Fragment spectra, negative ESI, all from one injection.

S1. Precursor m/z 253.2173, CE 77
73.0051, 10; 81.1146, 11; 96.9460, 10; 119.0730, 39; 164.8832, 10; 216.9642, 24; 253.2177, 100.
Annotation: Tentative composition C16H29O2-. The spectrum may be mixed. Retention time: 7.1 min.

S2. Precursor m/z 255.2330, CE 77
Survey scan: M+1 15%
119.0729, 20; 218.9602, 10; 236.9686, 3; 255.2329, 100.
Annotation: The ion is C16H31O2-. Retention time: 7.1 min.

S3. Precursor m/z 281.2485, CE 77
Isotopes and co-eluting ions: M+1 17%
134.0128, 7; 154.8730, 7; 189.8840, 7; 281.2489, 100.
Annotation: The ion is C18H33O2-. Retention time: 7.1 min.

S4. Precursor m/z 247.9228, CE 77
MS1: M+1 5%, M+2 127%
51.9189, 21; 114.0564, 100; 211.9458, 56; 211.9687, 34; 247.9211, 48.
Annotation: Likely inorganic or metal-containing ion. This scan alone may not settle the call. Retention time: 7.1 min.

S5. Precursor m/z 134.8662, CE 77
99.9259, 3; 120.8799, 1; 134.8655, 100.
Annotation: Likely inorganic or metal-containing ion. This scan alone may not settle the call. Retention time: 7.1 min.

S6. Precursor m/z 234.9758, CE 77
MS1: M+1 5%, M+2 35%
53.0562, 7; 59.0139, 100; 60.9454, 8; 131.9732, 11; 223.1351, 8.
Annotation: Likely inorganic or metal-containing ion. This scan alone may not settle the call. Retention time: 7.2 min.

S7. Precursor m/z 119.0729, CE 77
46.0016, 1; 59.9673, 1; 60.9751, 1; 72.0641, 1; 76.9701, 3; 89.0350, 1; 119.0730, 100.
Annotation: Likely inorganic or metal-containing ion. This scan alone may not settle the call. Retention time: 7.2 min.

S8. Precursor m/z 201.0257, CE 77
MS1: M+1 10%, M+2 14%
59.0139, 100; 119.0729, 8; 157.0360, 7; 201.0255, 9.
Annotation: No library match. Tentative formulas, best first: C5H13O4S2-, score 0.13. Retention time: 7.2 min.

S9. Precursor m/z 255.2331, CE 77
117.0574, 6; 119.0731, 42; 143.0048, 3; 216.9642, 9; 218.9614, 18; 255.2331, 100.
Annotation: Tentative composition C16H31O2-. The spectrum may be mixed. Retention time: 7.2 min.

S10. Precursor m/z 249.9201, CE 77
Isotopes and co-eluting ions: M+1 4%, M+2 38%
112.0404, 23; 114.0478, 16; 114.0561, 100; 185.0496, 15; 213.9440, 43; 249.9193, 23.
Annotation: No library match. No formula scored well. Mass differences fit HCl to 213.9440. Retention time: 7.2 min.

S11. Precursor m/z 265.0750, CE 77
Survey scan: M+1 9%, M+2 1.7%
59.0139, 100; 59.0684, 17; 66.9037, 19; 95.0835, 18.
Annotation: Likely formula C10H18O6S ([M-H]-, ion C10H17O6S-). This scan alone may not settle the call. Retention time: 7.2 min.
Annotated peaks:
- 59.0139 C2H3O2-

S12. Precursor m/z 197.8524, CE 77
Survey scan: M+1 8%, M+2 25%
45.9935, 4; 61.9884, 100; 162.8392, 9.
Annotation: Likely inorganic or metal-containing ion. Retention time: 7.2 min.

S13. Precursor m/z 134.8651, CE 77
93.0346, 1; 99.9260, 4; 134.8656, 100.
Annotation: Likely inorganic or metal-containing ion. This scan alone may not settle the call. The spectrum may be mixed. Retention time: 7.2 min.

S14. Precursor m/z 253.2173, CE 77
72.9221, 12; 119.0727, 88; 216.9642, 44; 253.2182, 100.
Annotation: The ion is C16H29O2-. Some main peaks are unassigned, so the spectrum may be mixed. The spectrum may be mixed. Retention time: 7.2 min.

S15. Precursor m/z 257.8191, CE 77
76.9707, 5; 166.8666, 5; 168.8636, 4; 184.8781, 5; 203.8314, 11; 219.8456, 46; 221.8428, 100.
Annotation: Likely inorganic or metal-containing ion. Retention time: 7.3 min.

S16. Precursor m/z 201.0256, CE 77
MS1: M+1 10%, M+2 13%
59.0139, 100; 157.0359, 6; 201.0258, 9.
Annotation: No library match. Tentative formulas, best first: C5H13O4S2-, score 0.13. Retention time: 7.3 min.

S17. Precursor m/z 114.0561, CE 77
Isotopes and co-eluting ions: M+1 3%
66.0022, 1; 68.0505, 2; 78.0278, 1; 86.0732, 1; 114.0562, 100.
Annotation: The ion is C5H8NO2-. Retention time: 7.3 min.

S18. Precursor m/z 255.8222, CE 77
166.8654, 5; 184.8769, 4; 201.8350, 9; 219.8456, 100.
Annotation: Likely inorganic or metal-containing ion. Retention time: 7.3 min.

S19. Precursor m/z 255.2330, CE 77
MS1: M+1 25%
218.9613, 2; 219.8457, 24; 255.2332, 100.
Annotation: The ion is C16H31O2-. This scan alone may not settle the call. Retention time: 7.3 min.

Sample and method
Source: Escherichia coli
MS platform: Thermo Orbitrap Exploris 240
Strain: clinical isolate
Material: bacterial cell pellet
Time: 2 h
Dose: 4x MIC
Data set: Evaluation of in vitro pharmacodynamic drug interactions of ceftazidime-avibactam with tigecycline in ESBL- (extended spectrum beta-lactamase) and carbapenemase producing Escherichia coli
